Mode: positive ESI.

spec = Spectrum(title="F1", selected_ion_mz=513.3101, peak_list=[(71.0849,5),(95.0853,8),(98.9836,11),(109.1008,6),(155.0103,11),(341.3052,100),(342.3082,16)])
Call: Fragments with one fitting formula: 109.1008 C8H13+, 95.0853 C7H11+. Formula: undetermined. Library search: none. Observed at 816 s.

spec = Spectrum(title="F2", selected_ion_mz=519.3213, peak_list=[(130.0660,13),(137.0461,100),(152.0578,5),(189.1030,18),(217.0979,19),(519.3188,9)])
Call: Fragments with one fitting formula: 130.0660 C9H8N+. Ranked ion formulas (unconfirmed): C32H43N2O4+ (score 0.14, explains 100%). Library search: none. Observed at 832 s.

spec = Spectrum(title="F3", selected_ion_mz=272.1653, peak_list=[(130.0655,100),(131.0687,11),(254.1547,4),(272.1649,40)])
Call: Ion C17H22NO2+, likely [M+H]+ of C17H21NO2; structure open. Observed at 893 s.
Peak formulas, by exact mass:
130.0655: C9H8N+ (loss of C8H14O2)
254.1547: C17H20NO+ (loss of H2O)
272.1649: C17H22NO2+ (precursor)
Structure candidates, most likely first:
8-quinolin-1-ium-1-yloctanoic acid, O=C(O)CCCCCCC[n+]1cccc2ccccc21 as [M]+ (0.07)
COC(=O)CCC1(C)CCCc2c1[nH]c1ccccc21 as [M+H]+ (0.03)
something else (0.90)

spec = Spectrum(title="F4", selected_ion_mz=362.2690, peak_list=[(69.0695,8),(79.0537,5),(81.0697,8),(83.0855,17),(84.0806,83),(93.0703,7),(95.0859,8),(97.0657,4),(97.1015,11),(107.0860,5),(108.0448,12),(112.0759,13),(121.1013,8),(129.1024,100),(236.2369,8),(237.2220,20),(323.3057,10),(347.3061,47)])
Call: Fragments with one fitting formula: 121.1013 C9H13+, 97.1015 C7H13+, 95.0859 C7H11+, 93.0703 C7H9+, 84.0806 C5H10N+, 83.0855 C6H11+, 81.0697 C6H9+, 69.0695 C5H9+. Formula: undetermined. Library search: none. Observed at 944 s.

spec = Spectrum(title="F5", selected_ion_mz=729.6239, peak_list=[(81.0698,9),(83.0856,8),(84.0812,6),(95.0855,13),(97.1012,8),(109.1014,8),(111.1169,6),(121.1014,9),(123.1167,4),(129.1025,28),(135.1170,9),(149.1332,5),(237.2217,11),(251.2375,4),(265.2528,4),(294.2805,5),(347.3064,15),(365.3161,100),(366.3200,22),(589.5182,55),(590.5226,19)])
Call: Tentative composition C44H81N4O4+. This ion alone may not settle the call. Observed at 948 s.
Peak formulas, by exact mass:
81.0698: C6H9+
83.0856: C6H11+
84.0812: C5H10N+
95.0855: C7H11+
97.1012: C7H13+
109.1014: C8H13+
111.1169: C8H15+
121.1014: C9H13+
123.1167: C9H15+
129.1025: C6H13N2O+
135.1170: C10H15+
149.1332: C11H17+
237.2217: C16H29O+
251.2375: C17H31O+
265.2528: C18H33O+
294.2805: C19H36NO+
347.3064: C22H39N2O+
365.3161: C22H41N2O2+
589.5182: C38H69O4+ (loss of C6H12N4)

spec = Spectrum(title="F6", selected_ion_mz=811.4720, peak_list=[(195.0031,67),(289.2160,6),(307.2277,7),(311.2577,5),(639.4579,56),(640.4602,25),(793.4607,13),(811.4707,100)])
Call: Tentative composition C41H73NaO12P+. Observed at 959 s.
Peak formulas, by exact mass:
195.0031: C3H9NaO6P+
307.2277: C19H31O3+
793.4607: C41H71NaO11P+ (loss of H2O)
811.4707: C41H73NaO12P+ (precursor)

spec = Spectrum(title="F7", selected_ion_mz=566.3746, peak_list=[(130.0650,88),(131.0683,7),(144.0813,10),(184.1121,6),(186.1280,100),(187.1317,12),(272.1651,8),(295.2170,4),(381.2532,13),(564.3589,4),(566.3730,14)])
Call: Fragments with one fitting formula: 144.0813 C10H10N+, 130.0650 C9H8N+. Formula: undetermined. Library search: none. Observed at 980 s.

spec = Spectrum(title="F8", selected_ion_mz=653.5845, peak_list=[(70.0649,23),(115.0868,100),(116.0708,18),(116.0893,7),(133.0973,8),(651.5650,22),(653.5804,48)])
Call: Ion C39H77N2O5+, likely [M+H]+ of C39H76N2O5; structure open. Observed at 995 s.
Peak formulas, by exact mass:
70.0649: C4H8N+
115.0868: C5H11N2O+
116.0708: C5H10NO2+
133.0973: C5H13N2O2+
653.5804: C39H77N2O5+ (precursor)
Structure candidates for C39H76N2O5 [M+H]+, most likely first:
CCCCCCCCCCCCCCCCC(=O)OC(CCCCCCCCCCCCCC)CC(=O)NC(CCCN)C(=O)O (0.15)
CC(C)CCCCCCCCCCCCCC(=O)OC(CCCCCCCCCCCC(C)C)CC(=O)NC(CCCN)C(=O)O (in silico) (0.06)
CCCCCCCCCCCCCCCCC(=O)OC(CCCCCCCC)CCCCCCCC(=O)NC(CCCN)C(=O)O (0.03)
something else (0.76)

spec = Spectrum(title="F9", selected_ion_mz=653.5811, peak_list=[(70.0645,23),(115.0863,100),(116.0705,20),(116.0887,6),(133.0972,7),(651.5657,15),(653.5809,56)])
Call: Ion C39H77N2O5+, likely [M+H]+ of C39H76N2O5; structure open. Observed at 1071 s.
Peak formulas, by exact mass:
70.0645: C4H8N+
115.0863: C5H11N2O+
116.0705: C5H10NO2+
133.0972: C5H13N2O2+
653.5809: C39H77N2O5+ (precursor)
Structure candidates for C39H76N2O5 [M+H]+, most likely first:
CCCCCCCCCCCCCCCCC(=O)OC(CCCCCCCCCCCCCC)CC(=O)NC(CCCN)C(=O)O (0.15)
CC(C)CCCCCCCCCCCCCC(=O)OC(CCCCCCCCCCCC(C)C)CC(=O)NC(CCCN)C(=O)O (in silico) (0.06)
CCCCCCCCCCCCCCCCC(=O)OC(CCCCCCCC)CCCCCCCC(=O)NC(CCCN)C(=O)O (0.03)
something else (0.76)

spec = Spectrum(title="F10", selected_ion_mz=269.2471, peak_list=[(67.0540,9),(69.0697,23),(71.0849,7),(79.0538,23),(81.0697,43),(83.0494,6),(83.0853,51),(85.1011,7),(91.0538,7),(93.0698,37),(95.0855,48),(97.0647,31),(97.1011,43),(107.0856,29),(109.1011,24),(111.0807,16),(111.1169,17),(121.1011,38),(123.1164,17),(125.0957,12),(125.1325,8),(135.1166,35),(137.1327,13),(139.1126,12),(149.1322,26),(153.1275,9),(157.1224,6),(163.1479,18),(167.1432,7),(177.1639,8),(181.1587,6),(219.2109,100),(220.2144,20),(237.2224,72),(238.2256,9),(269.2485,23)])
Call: The ion is C17H33O2+. Observed at 1091 s.
Peak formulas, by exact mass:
67.0540: C5H7+
69.0697: C5H9+
71.0849: C5H11+ (loss of C12H22O2)
79.0538: C6H7+ (loss of C11H26O2)
81.0697: C6H9+ (loss of C11H24O2)
83.0494: C5H7O+ (loss of C12H26O)
83.0853: C6H11+ (loss of C11H22O2)
85.1011: C6H13+ (loss of C11H20O2)
91.0538: C7H7+ (loss of C10H26O2)
93.0698: C7H9+ (loss of C10H24O2)
95.0855: C7H11+ (loss of C10H22O2)
97.0647: C6H9O+ (loss of C11H24O)
97.1011: C7H13+ (loss of C10H20O2)
107.0856: C8H11+ (loss of C9H22O2)
109.1011: C8H13+ (loss of C9H20O2)
111.0807: C7H11O+ (loss of C10H22O)
111.1169: C8H15+ (loss of C9H18O2)
121.1011: C9H13+ (loss of C8H20O2)
123.1164: C9H15+ (loss of C8H18O2)
125.0957: C8H13O+ (loss of C9H20O)
125.1325: C9H17+ (loss of C8H16O2)
135.1166: C10H15+ (loss of C7H18O2)
137.1327: C10H17+ (loss of C7H16O2)
139.1126: C9H15O+ (loss of C8H18O)
153.1275: C10H17O+ (loss of C7H16O)
157.1224: C9H17O2+ (loss of C8H16)
167.1432: C11H19O+ (loss of C6H14O)
181.1587: C12H21O+ (loss of C5H12O)
219.2109: C16H27+ (loss of CH6O2)
237.2224: C16H29O+ (loss of CH4O)
269.2485: C17H33O2+ (precursor)

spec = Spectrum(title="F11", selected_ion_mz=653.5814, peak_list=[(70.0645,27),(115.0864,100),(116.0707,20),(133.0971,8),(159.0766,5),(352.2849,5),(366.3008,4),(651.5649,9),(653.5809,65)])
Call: Ion C39H77N2O5+, likely [M+H]+ of C39H76N2O5; structure open. Observed at 1121 s.
Peak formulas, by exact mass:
70.0645: C4H8N+
115.0864: C5H11N2O+
116.0707: C5H10NO2+
133.0971: C5H13N2O2+
159.0766: C6H11N2O3+
352.2849: C21H38NO3+
366.3008: C22H40NO3+
653.5809: C39H77N2O5+ (precursor)
Structure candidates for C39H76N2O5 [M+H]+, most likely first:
CCCCCCCCCCCCCCCCC(=O)OC(CCCCCCCCCCCCCC)CC(=O)NC(CCCN)C(=O)O (0.15)
CC(C)CCCCCCCCCCCCCC(=O)OC(CCCCCCCCCCCC(C)C)CC(=O)NC(CCCN)C(=O)O (in silico) (0.06)
CCCCCCCCCCCCCCCCC(=O)OC(CCCCCCCC)CCCCCCCC(=O)NC(CCCN)C(=O)O (0.03)
something else (0.76)

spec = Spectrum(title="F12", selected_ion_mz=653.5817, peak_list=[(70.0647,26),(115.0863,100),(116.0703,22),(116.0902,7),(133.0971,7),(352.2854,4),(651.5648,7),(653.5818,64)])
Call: Ion C39H77N2O5+, likely [M+H]+ of C39H76N2O5; structure open. Observed at 1197 s.
Peak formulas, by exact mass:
70.0647: C4H8N+
115.0863: C5H11N2O+
116.0703: C5H10NO2+
133.0971: C5H13N2O2+
352.2854: C21H38NO3+
653.5818: C39H77N2O5+ (precursor)
Structure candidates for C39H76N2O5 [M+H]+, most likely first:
CCCCCCCCCCCCCCCCC(=O)OC(CCCCCCCCCCCCCC)CC(=O)NC(CCCN)C(=O)O (0.15)
CC(C)CCCCCCCCCCCCCC(=O)OC(CCCCCCCCCCCC(C)C)CC(=O)NC(CCCN)C(=O)O (in silico) (0.06)
CCCCCCCCCCCCCCCCC(=O)OC(CCCCCCCC)CCCCCCCC(=O)NC(CCCN)C(=O)O (0.03)
something else (0.76)

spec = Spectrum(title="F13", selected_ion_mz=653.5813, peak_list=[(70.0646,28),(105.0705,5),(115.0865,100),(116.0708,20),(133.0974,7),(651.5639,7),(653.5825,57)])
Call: Ion C39H77N2O5+, likely [M+H]+ of C39H76N2O5; structure open. Observed at 1240 s.
Peak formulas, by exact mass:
70.0646: C4H8N+
105.0705: C8H9+
115.0865: C5H11N2O+
116.0708: C5H10NO2+
133.0974: C5H13N2O2+
653.5825: C39H77N2O5+ (precursor)
Structure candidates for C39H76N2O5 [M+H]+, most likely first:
CCCCCCCCCCCCCCCCC(=O)OC(CCCCCCCCCCCCCC)CC(=O)NC(CCCN)C(=O)O (0.15)
CC(C)CCCCCCCCCCCCCC(=O)OC(CCCCCCCCCCCC(C)C)CC(=O)NC(CCCN)C(=O)O (in silico) (0.06)
CCCCCCCCCCCCCCCCC(=O)OC(CCCCCCCC)CCCCCCCC(=O)NC(CCCN)C(=O)O (0.03)
something else (0.76)

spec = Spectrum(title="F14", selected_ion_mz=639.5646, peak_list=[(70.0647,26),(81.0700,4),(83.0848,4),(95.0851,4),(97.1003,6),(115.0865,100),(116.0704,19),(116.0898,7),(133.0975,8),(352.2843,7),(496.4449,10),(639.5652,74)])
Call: Ion C38H75N2O5+, likely [M+H]+ of C38H74N2O5; structure open. Observed at 1258 s.
Peak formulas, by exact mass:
70.0647: C4H8N+
81.0700: C6H9+
83.0848: C6H11+
95.0851: C7H11+
97.1003: C7H13+
115.0865: C5H11N2O+
116.0704: C5H10NO2+
133.0975: C5H13N2O2+
352.2843: C21H38NO3+
639.5652: C38H75N2O5+ (precursor)
Structure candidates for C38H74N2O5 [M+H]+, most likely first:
CCCCCCCCCCCCCCCCC(=O)OC(CCCCCCCCCCCCC)CC(=O)NC(CCCN)C(=O)O (in silico) (0.08)
CCCCCCCCCCCCCCCCC(=O)OC(CCCCCCCC)CCCCCCC(=O)NC(CCCN)C(=O)O (0.03)
CC(C)CCCCCCCCCCCCCC(=O)OC(CCCCCCCCCCC(C)C)CC(=O)NC(CCCN)C(=O)O (in silico) (0.03)
something else (0.86)

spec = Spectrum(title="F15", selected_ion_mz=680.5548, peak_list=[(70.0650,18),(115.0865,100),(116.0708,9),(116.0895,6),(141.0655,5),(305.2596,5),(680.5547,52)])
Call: Fragments with one fitting formula: 116.0708 C5H10NO2+, 115.0865 C5H11N2O+, 70.0650 C4H8N+. Formula: undetermined. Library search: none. Observed at 1269 s.

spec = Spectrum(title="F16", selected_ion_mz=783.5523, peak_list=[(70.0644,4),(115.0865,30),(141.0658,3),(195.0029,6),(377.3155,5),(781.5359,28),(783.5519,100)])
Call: Fragments with one fitting formula: 115.0865 C5H11N2O+, 70.0644 C4H8N+. Formula: undetermined. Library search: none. Observed at 1306 s.

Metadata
Organism: Vibrio coralliilyticus
MS platform: impact II
Preparation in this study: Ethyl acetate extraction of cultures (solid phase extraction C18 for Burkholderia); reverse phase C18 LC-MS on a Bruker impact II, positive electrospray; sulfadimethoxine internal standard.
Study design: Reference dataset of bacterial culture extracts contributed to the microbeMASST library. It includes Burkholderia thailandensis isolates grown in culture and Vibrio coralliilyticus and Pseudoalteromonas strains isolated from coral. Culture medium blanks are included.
Material: bacterial culture from coral isolate
Extract: dried (lyophilized) material
